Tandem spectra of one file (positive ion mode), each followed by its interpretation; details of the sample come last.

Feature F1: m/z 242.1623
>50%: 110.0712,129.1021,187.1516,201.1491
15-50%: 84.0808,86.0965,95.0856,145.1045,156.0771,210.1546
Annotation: Low-mass fragments fit 156.0771 C6H10N3O2+, 129.1021 C6H13N2O+, 110.0712 C5H8N3+, 95.0856 C7H11+, 86.0965 C5H12N+, 84.0808 C5H10N+. Commonly read as 110.0712 (histidine immonium), 86.0965 (leucine or isoleucine immonium), 84.0808 (lysine or pipecolate immonium), though other structures fit. Eluted at 151 s.

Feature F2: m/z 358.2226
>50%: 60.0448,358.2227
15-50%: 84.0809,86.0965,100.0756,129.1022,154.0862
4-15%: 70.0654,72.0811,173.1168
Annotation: Best ion formula, uncertain: C18H32NO6+. Another ion of the same compound would help confirm this. Confidence 0.63. Eluted at 167 s.

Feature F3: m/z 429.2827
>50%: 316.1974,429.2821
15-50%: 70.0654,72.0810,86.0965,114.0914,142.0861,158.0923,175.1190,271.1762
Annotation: Low-mass fragments fit 158.0923 C6H12N3O2+, 142.0861 C7H12NO2+, 114.0914 C6H12NO+, 86.0965 C5H12N+, 72.0810 C4H10N+, 70.0654 C4H8N+. Commonly read as 86.0965 (leucine or isoleucine immonium), 70.0654 (proline immonium), though other structures fit. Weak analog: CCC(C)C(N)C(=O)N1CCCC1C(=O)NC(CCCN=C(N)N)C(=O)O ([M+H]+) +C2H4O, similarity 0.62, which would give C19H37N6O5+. Eluted at 177 s.

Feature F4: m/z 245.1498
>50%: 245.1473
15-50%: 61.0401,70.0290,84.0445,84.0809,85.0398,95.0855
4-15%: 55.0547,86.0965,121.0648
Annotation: Low-mass fragments fit 121.0648 C8H9O+, 95.0855 C7H11+, 86.0965 C5H12N+, 85.0398 C3H5N2O+, 84.0809 C5H10N+, 84.0445 C4H6NO+, 70.0290 C3H4NO+, 55.0547 C4H7+. Commonly read as 86.0965 (leucine or isoleucine immonium), 84.0809 (lysine or pipecolate immonium), 84.0445 (glutamate or glutamine fragment), though other structures fit. Candidate ion formulas, none certain: C11H21N2O4+ 0.60. If right, neutral C11H20N2O4, [M+H]+. Eluted at 168 s.

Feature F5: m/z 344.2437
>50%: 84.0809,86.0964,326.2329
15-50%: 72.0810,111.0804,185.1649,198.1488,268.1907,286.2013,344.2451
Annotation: Precursor loses H2O to 326.2329. Best ion formula, uncertain: C18H34NO5+. This scan alone may not settle the call. Confidence 0.70. Eluted at 176 s.

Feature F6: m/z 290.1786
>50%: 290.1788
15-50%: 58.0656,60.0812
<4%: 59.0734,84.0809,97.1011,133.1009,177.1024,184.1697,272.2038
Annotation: Low-mass fragments fit 97.1011 C7H13+, 84.0809 C5H10N+, 60.0812 C3H10N+, 58.0656 C3H8N+. Commonly read as 84.0809 (lysine or pipecolate immonium), though other structures fit. Candidate ion formulas, none certain: C14H28NO3S+ 0.84. If right, neutral C14H27NO3S, [M+H]+. Eluted at 177 s.

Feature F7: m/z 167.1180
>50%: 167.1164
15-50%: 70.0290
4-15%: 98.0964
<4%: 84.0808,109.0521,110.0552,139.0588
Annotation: C9H15N2O+; most likely C9H14N2O as [M+H]+. No structure assigned. Confidence 0.85. Eluted at 158 s.
Structure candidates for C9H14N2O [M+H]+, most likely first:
- 2-pentyl-1H-pyrimidin-6-one, CCCCCc1nccc(=O)[nH]1, p=19%
- 2-(3-methylbutyl)-1H-pyrimidin-6-one, CC(C)CCc1nccc(=O)[nH]1, p=6%
- other, p=75%

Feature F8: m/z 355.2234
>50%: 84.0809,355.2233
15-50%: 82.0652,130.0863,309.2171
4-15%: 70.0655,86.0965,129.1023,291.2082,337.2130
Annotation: Precursor loses CH2O2 to 309.2171, CH2O2 + H2O to 291.2082. Low-mass fragments fit 130.0863 C6H12NO2+, 129.1023 C6H13N2O+, 86.0965 C5H12N+, 84.0809 C5H10N+, 82.0652 C5H8N+, 70.0655 C4H8N+. Commonly read as 84.0809 (lysine or pipecolate immonium), though other structures fit. Candidate ion formulas, none certain: C18H31N2O5+ 0.89. If right, neutral C18H30N2O5, [M+H]+. Eluted at 174 s.

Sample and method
Source given for the study: environmental samples
MS platform: Q Exactive
This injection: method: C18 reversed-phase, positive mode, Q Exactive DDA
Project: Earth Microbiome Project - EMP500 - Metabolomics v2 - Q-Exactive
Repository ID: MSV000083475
